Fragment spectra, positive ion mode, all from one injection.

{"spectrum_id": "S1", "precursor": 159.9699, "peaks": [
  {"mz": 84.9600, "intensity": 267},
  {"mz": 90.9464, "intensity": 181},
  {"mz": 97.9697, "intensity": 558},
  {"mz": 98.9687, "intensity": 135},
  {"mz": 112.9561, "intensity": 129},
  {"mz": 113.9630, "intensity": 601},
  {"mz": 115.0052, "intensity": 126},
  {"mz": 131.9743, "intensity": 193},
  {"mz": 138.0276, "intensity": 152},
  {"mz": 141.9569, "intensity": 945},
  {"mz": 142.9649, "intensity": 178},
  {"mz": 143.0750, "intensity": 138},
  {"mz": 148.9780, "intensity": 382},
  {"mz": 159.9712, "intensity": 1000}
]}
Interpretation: Likely inorganic or metal-containing ion. It comes off at 1.7 min.

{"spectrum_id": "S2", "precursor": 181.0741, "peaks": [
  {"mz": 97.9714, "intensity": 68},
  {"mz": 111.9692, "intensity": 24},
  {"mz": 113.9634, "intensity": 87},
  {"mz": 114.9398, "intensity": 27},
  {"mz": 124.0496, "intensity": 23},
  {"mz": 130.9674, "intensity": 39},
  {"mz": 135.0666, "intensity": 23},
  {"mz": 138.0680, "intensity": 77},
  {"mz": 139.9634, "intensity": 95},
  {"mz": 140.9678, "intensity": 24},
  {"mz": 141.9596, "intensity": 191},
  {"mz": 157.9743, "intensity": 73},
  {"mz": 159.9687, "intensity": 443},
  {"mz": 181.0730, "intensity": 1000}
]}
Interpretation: Likely inorganic or metal-containing ion. It comes off at 1.8 min.

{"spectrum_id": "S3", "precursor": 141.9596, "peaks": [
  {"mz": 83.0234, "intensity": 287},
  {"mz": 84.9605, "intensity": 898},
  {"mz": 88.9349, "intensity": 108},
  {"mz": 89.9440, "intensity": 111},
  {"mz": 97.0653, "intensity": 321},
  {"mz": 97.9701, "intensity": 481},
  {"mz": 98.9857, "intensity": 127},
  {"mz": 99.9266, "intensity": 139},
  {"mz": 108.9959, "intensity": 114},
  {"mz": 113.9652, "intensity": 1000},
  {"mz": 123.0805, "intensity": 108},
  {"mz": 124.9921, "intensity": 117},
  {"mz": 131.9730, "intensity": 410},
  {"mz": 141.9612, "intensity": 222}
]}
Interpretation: Likely inorganic or metal-containing ion. It comes off at 1.7 min.

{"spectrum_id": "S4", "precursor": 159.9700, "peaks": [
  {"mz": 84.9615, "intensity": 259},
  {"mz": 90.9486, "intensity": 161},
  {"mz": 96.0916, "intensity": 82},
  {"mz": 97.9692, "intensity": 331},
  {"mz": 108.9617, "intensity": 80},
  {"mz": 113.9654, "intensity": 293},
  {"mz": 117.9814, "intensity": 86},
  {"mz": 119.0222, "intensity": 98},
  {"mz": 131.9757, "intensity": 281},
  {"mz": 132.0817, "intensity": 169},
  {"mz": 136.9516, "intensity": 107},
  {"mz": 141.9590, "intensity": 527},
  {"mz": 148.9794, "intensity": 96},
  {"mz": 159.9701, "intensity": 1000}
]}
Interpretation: Best ion formula, uncertain: C4H2NO4S+. It comes off at 1.7 min.

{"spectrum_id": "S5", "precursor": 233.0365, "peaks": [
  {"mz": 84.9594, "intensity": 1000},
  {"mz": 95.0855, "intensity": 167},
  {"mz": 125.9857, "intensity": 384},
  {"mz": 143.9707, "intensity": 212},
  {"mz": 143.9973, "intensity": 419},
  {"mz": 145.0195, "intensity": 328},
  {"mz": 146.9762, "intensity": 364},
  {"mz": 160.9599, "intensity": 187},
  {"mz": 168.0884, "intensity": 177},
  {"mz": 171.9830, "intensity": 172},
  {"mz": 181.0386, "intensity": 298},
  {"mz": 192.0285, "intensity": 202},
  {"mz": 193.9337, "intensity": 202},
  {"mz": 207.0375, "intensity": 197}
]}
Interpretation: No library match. Formula: undetermined. It comes off at 1.8 min.

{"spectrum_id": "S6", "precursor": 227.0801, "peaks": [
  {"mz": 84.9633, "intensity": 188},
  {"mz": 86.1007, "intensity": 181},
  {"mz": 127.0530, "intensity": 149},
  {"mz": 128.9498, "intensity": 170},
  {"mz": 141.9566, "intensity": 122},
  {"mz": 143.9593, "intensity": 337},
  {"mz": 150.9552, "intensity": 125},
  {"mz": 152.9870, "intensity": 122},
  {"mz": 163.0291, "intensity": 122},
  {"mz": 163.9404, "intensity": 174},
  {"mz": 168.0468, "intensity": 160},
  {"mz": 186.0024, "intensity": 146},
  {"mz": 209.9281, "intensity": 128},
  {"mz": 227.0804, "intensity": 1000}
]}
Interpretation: Best ion formula, uncertain: C11H12N2NaO2+. This ion alone may not settle the call. Some main peaks are unassigned, so the spectrum may be mixed. It comes off at 2.1 min.

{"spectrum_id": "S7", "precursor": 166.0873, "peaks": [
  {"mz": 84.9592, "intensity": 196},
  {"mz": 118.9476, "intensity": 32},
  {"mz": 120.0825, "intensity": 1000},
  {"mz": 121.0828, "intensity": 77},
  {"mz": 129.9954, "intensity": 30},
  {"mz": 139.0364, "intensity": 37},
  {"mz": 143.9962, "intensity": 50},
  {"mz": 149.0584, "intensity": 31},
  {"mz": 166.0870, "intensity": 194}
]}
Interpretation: Best ion formula, uncertain: C9H12NO2+. This scan alone may not settle the call. It comes off at 1.7 min.

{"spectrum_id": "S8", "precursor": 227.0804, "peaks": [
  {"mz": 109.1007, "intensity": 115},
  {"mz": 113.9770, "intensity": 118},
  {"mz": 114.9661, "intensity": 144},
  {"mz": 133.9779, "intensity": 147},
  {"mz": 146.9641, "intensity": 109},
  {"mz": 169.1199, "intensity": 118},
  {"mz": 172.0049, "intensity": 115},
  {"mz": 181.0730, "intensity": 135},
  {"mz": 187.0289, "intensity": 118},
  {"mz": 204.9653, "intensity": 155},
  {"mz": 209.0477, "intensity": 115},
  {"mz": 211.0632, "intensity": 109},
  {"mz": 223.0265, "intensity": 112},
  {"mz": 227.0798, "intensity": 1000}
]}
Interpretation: The ion is C11H12N2NaO2+. This ion alone may not settle the call. Some main peaks are unassigned, so the spectrum may be mixed. It comes off at 2.1 min.

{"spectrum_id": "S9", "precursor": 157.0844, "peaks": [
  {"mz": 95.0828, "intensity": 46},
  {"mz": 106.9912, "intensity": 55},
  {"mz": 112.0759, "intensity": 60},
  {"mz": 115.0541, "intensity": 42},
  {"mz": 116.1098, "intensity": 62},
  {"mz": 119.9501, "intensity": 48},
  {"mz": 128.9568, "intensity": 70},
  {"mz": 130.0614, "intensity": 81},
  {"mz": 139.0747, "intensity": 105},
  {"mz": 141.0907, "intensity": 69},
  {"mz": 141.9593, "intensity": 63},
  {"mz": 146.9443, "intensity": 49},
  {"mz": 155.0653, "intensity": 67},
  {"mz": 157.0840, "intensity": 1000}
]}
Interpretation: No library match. Formula: undetermined. Mass differences fit H2O to 139.0747. It comes off at 1.9 min.

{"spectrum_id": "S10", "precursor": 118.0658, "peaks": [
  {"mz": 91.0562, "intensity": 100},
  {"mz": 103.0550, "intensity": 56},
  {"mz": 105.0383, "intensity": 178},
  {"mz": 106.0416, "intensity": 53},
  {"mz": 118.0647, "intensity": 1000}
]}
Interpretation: The ion is C8H8N+. This scan alone may not settle the call. It comes off at 2.2 min.

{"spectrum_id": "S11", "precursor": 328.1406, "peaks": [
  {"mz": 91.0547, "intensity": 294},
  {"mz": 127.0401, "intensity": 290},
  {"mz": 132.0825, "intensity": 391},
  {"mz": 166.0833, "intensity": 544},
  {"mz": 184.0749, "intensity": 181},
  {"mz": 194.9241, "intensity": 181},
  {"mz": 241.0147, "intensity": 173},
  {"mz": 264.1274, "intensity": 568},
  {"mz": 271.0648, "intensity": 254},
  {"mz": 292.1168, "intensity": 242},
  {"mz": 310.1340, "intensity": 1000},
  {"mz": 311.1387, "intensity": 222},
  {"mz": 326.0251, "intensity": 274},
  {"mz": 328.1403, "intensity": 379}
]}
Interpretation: The ion is C15H22NO7+. This scan alone may not settle the call. It comes off at 1.8 min.

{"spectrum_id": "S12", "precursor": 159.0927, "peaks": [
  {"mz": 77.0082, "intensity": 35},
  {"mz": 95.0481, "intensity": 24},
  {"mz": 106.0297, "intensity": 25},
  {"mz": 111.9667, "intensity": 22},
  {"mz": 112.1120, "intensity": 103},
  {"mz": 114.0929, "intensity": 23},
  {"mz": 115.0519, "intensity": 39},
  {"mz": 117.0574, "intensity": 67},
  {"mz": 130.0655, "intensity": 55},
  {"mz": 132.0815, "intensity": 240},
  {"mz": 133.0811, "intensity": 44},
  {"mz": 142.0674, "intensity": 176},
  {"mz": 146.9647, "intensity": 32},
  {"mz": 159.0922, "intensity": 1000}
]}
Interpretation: The ion is C10H11N2+. This scan alone may not settle the call. It comes off at 2.1 min.

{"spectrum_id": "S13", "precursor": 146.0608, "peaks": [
  {"mz": 84.9609, "intensity": 45},
  {"mz": 85.0278, "intensity": 30},
  {"mz": 117.0578, "intensity": 100, "label": "C8H7N+•"},
  {"mz": 118.0655, "intensity": 957, "label": "C8H8N+ loss of CO"},
  {"mz": 119.0714, "intensity": 78},
  {"mz": 146.0603, "intensity": 1000, "label": "precursor"}
]}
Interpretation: The ion is C9H8NO+. This scan alone may not settle the call. It comes off at 2.1 min.

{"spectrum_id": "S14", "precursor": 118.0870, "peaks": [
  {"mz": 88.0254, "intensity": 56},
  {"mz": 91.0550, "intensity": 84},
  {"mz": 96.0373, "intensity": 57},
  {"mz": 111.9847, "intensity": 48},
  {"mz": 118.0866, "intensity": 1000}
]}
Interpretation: Best ion formula, uncertain: C5H12NO2+. This scan alone may not settle the call. It comes off at 2.0 min.

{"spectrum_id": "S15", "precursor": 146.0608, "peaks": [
  {"mz": 81.0657, "intensity": 62},
  {"mz": 91.0539, "intensity": 99, "label": "C7H7+ loss of C2HNO"},
  {"mz": 95.0499, "intensity": 60},
  {"mz": 98.9758, "intensity": 65},
  {"mz": 100.0529, "intensity": 57},
  {"mz": 114.0392, "intensity": 56},
  {"mz": 116.9734, "intensity": 77},
  {"mz": 117.0568, "intensity": 92},
  {"mz": 118.0653, "intensity": 706, "label": "C8H8N+ loss of CO"},
  {"mz": 119.0701, "intensity": 79},
  {"mz": 121.0377, "intensity": 60},
  {"mz": 132.0358, "intensity": 57},
  {"mz": 140.0145, "intensity": 60},
  {"mz": 146.0606, "intensity": 1000, "label": "precursor"}
]}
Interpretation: The ion is C9H8NO+. This scan alone may not settle the call. It comes off at 2.1 min.

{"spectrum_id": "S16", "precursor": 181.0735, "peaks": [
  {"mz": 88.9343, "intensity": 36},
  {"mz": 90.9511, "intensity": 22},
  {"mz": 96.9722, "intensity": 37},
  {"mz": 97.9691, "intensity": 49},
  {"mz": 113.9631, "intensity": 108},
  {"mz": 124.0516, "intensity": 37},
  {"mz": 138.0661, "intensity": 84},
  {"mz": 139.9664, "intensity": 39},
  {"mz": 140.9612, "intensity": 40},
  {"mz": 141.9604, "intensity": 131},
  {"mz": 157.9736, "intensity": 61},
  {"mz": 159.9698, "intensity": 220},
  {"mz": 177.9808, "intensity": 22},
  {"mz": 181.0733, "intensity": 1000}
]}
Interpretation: Likely inorganic or metal-containing ion. This scan alone may not settle the call. It comes off at 1.9 min.

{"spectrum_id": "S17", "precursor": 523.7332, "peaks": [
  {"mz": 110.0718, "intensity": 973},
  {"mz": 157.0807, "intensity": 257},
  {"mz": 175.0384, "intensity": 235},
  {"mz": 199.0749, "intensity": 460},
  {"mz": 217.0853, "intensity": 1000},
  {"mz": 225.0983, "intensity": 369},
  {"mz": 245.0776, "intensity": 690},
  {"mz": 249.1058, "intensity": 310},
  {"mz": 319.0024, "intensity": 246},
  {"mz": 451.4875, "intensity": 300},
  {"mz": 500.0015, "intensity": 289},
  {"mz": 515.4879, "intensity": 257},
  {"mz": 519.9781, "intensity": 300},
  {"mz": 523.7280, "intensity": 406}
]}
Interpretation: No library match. Formula: undetermined. Small ions: 110.0718 C5H8N3+. Commonly read as 110.0718 (histidine immonium), though other structures fit. It comes off at 2.0 min.

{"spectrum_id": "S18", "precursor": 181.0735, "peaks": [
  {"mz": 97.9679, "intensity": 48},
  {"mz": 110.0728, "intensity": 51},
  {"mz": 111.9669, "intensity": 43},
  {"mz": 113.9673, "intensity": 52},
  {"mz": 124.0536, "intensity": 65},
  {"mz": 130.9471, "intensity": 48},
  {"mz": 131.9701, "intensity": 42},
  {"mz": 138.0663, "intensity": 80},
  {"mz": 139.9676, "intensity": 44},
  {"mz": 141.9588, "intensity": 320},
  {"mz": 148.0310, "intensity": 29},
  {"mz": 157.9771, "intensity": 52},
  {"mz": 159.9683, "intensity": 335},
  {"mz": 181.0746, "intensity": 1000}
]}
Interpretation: Likely inorganic or metal-containing ion. This scan alone may not settle the call. It comes off at 1.8 min.

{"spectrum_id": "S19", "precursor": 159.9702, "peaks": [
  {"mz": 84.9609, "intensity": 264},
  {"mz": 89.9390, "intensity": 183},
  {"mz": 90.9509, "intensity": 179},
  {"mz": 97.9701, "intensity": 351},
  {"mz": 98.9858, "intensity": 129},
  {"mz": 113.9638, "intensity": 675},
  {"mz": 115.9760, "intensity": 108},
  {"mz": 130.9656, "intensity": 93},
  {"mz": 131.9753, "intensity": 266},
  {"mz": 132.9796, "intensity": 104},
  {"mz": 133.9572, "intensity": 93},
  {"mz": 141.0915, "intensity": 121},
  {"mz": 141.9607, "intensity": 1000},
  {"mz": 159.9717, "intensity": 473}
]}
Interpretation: The ion is C4H2NO4S+. This scan alone may not settle the call. It comes off at 1.7 min.

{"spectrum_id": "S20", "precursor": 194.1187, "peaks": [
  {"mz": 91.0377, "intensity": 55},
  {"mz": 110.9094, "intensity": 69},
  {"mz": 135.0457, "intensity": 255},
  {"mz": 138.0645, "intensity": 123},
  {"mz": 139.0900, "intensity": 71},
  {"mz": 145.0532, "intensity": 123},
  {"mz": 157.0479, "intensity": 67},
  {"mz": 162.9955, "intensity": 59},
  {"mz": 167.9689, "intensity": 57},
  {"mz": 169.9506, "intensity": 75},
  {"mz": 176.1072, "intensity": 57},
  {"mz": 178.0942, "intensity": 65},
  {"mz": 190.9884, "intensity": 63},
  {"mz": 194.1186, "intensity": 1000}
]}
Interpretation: The ion is C11H16NO2+. This scan alone may not settle the call. It comes off at 2.0 min.

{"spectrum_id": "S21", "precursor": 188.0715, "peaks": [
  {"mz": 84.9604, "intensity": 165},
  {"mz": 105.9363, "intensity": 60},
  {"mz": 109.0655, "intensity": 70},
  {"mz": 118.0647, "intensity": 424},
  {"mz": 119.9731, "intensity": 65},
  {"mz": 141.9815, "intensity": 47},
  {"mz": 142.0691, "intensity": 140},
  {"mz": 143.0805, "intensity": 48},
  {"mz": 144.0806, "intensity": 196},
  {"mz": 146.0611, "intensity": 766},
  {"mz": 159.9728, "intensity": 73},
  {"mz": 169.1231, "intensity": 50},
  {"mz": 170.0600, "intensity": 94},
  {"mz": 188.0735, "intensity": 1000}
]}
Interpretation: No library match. Formula: undetermined. Mass differences fit C2H2O to 146.0611. Small ions: 109.0655 C7H9O+. It comes off at 1.5 min.

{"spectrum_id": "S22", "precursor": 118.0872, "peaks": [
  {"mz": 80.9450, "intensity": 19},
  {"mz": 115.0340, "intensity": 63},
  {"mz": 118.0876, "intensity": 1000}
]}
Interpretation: Best ion formula, uncertain: C5H12NO2+. This scan alone may not settle the call. It comes off at 1.6 min.

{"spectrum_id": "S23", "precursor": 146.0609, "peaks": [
  {"mz": 83.0485, "intensity": 50},
  {"mz": 84.9605, "intensity": 112},
  {"mz": 91.0555, "intensity": 71, "label": "C7H7+ loss of C2HNO"},
  {"mz": 97.9925, "intensity": 38},
  {"mz": 98.9919, "intensity": 76},
  {"mz": 99.0780, "intensity": 54},
  {"mz": 104.0052, "intensity": 50},
  {"mz": 118.0652, "intensity": 547, "label": "C8H8N+ loss of CO"},
  {"mz": 119.0700, "intensity": 43},
  {"mz": 124.0180, "intensity": 54},
  {"mz": 126.9506, "intensity": 49},
  {"mz": 127.0802, "intensity": 41},
  {"mz": 135.0418, "intensity": 60},
  {"mz": 146.0616, "intensity": 1000, "label": "precursor"}
]}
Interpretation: The ion is C9H8NO+. This scan alone may not settle the call. It comes off at 2.0 min.

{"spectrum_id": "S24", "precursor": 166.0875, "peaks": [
  {"mz": 84.9605, "intensity": 271},
  {"mz": 102.9727, "intensity": 37},
  {"mz": 103.0564, "intensity": 35},
  {"mz": 108.0489, "intensity": 43},
  {"mz": 120.0811, "intensity": 1000, "label": "C8H10N+ phenylalanine immonium"},
  {"mz": 121.0850, "intensity": 37},
  {"mz": 125.9841, "intensity": 49},
  {"mz": 131.0376, "intensity": 34},
  {"mz": 136.9560, "intensity": 49},
  {"mz": 143.9932, "intensity": 48},
  {"mz": 149.0602, "intensity": 39},
  {"mz": 151.0437, "intensity": 42},
  {"mz": 162.0044, "intensity": 34},
  {"mz": 166.0860, "intensity": 132, "label": "precursor"}
]}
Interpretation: Likely Phenylalanine, NC(Cc1ccccc1)C(=O)O (C9H11NO2, [M+H]+). This scan alone may not settle the call. It comes off at 1.8 min.
Possible structures for C9H11NO2 [M+H]+ (probability): Phenylalanine, NC(Cc1ccccc1)C(=O)O: 82%; none of these: 18%

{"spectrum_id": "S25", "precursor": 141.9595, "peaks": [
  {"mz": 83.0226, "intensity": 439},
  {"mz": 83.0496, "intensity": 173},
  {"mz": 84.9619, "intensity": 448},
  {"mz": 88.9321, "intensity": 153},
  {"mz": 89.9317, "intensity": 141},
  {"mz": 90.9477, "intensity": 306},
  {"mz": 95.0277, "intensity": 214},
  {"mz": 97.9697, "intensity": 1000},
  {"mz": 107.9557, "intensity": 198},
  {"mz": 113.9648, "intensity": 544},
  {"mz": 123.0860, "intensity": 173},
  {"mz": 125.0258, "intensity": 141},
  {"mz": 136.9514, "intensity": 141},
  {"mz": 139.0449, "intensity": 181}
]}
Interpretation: Likely inorganic or metal-containing ion. This scan alone may not settle the call. It comes off at 1.6 min.

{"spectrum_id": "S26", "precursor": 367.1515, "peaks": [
  {"mz": 118.0667, "intensity": 137, "label": "C8H8N+"},
  {"mz": 130.0659, "intensity": 103, "label": "C9H8N+"},
  {"mz": 144.0807, "intensity": 162, "label": "C10H10N+"},
  {"mz": 146.0600, "intensity": 356, "label": "C9H8NO+"},
  {"mz": 156.0827, "intensity": 247},
  {"mz": 168.0798, "intensity": 144, "label": "C9H12O3+•"},
  {"mz": 170.0629, "intensity": 110},
  {"mz": 188.0706, "intensity": 444},
  {"mz": 205.0987, "intensity": 81, "label": "C11H13N2O2+"},
  {"mz": 218.0668, "intensity": 93, "label": "C8H12NO6+"},
  {"mz": 229.0974, "intensity": 294, "label": "C13H13N2O2+"},
  {"mz": 331.1335, "intensity": 85},
  {"mz": 349.1422, "intensity": 1000, "label": "C17H21N2O6+ loss of H2O"},
  {"mz": 350.1415, "intensity": 135}
]}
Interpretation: [M+H]+ of C17H22N2O7; probably 1-beta-D-Glucopyranosyl-L-tryptophan, NC(Cc1cn(C2OC(CO)C(O)C(O)C2O)c2ccccc12)C(=O)O or a near isomer. It comes off at 2.2 min.
Possible structures for C17H22N2O7 [M+H]+ (probability): Tryptophan 2-C-mannoside, NC(Cc1c(C2OC(CO)C(O)C(O)C2O)[nH]c2ccccc12)C(=O)O: 30%; 1-beta-D-Glucopyranosyl-L-tryptophan, NC(Cc1cn(C2OC(CO)C(O)C(O)C2O)c2ccccc12)C(=O)O: 22%; O=C(O)C1Cc2c([nH]c3ccccc23)C(C(O)C(O)C(O)C(O)CO)N1: 3%; none of these: 45%

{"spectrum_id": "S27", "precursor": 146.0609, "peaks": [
  {"mz": 86.0972, "intensity": 39},
  {"mz": 91.0547, "intensity": 31, "label": "C7H7+ loss of C2HNO"},
  {"mz": 118.0353, "intensity": 35},
  {"mz": 118.0659, "intensity": 766, "label": "C8H8N+ loss of CO"},
  {"mz": 128.9518, "intensity": 29},
  {"mz": 130.0498, "intensity": 31},
  {"mz": 146.0608, "intensity": 1000, "label": "precursor"}
]}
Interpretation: The ion is C9H8NO+. This scan alone may not settle the call. It comes off at 2.1 min.

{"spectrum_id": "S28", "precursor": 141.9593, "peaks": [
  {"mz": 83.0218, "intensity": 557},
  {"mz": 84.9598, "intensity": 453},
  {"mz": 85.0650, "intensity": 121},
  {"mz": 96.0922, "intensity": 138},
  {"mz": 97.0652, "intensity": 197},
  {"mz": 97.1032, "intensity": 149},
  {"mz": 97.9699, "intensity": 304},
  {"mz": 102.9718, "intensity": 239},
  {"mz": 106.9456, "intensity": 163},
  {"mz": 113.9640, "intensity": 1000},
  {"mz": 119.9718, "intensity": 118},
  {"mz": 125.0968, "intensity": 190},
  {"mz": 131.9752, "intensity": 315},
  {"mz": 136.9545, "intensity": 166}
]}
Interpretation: Likely inorganic or metal-containing ion. This scan alone may not settle the call. It comes off at 1.6 min.

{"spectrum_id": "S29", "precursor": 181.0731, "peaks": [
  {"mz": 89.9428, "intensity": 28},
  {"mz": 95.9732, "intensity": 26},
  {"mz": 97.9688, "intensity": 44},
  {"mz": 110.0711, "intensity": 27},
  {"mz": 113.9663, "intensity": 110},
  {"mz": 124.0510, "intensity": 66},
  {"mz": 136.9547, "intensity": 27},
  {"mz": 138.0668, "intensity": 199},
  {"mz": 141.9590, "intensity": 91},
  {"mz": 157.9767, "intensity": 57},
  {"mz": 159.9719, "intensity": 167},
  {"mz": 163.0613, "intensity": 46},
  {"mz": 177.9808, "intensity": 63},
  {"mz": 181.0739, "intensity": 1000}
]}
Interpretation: The ion is C7H9N4O2+. This scan alone may not settle the call. It comes off at 1.9 min.

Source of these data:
Species: Homo sapiens
Mass spectrometer: maXis 4G
Preparation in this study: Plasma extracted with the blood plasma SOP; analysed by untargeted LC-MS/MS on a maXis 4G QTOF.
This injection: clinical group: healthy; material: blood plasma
Project: Nobel twin study blood plasma
Keywords: blood, serum, twins, NAFLD, Cirrhosis
Accession: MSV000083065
